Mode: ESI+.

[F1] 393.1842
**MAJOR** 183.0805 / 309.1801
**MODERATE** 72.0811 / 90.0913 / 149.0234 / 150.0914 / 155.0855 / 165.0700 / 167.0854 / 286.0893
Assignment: Fragments with one fitting formula: 155.0855 C12H11+, 150.0914 C9H12NO+, 90.0913 C4H12NO+, 72.0811 C4H10N+. Formula candidates: C20H29N2O4S+ (84% of fragment height). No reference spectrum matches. RT = 67 s

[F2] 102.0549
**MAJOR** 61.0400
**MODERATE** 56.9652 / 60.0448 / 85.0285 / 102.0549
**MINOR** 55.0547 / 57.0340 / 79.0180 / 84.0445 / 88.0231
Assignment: Ion C4H8NO2+, likely [M+H]+ of C4H7NO2; structure open. Some main peaks are unassigned, so the spectrum may be mixed. RT = 64 s

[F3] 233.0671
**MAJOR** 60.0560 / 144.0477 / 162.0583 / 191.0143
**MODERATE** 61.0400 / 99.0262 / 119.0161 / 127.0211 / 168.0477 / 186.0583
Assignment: Best ion formula, uncertain: C9H14NO4S+. What was isolated is the M+1 isotope of that ion. (p = 0.83). RT = 64 s

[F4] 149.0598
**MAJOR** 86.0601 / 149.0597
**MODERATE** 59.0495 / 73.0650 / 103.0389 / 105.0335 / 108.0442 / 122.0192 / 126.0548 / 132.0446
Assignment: The ion is C9H9O2+. This scan alone may not settle the call. Some main peaks are unassigned, so the spectrum may be mixed. RT = 70 s

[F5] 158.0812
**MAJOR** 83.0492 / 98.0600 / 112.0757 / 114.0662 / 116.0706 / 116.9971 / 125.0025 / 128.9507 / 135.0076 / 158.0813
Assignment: Ion C7H12NO3+, likely [M+H]+ of C7H11NO3; structure open. RT = 62 s

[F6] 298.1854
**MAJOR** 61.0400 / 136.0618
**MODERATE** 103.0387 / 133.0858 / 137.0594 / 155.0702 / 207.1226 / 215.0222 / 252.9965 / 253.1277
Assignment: Best ion formula, uncertain: C12H28NO7+. The call may need more than this one scan. RT = 70 s

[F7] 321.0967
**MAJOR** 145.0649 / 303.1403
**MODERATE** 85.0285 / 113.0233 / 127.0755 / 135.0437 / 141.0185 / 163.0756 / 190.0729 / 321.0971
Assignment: Ion C16H17O7+, likely [M+H]+ of C16H16O7; structure open. (p = 0.80). RT = 71 s.
Peaks:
m/z 321.0971 C16H17O7+ (precursor)
m/z 163.0756 C10H11O2+
m/z 145.0649 C10H9O+
m/z 141.0185 C6H5O4+
m/z 135.0437 C8H7O2+
m/z 127.0755 C7H11O2+
m/z 113.0233 C5H5O3+
m/z 85.0285 C4H5O2+
Structure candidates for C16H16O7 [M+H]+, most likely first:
0.30 1-Naphthyl glucuronide, O=C(O)C1OC(Oc2cccc3ccccc23)C(O)C(O)C1O
0.13 2-naphthol glucuronide, O=C(O)C1OC(Oc2ccc3ccccc3c2)C(O)C(O)C1O
0.04 O=C(Oc1cccc2ccccc12)C1OC(O)C(O)C(O)C1O
0.53 something else

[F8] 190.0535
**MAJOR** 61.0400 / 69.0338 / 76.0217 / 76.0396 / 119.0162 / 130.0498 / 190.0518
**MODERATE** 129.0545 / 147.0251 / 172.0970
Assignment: Best ion formula, uncertain: C7H12NO3S+. (p = 0.57). RT = 62 s.
Peaks:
m/z 190.0518 C7H12NO3S+ (precursor)
m/z 130.0498 C5H8NO3+ (loss of C2H4S)
m/z 129.0545 C6H9O3+ (loss of CH3NS)
m/z 119.0162 C4H7O2S+ (loss of C3H5NO)
m/z 76.0396 C2H6NO2+
m/z 76.0217 C2H6NS+
m/z 69.0338 C4H5O+

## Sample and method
Source: Homo sapiens
Instrument: Q Exactive
Method: C18 RP-UHPLC, positive mode, Q Exactive
Material: urine
Data set: IIN - Seed Urine Data
Tags: Urine, Diabetes, Human
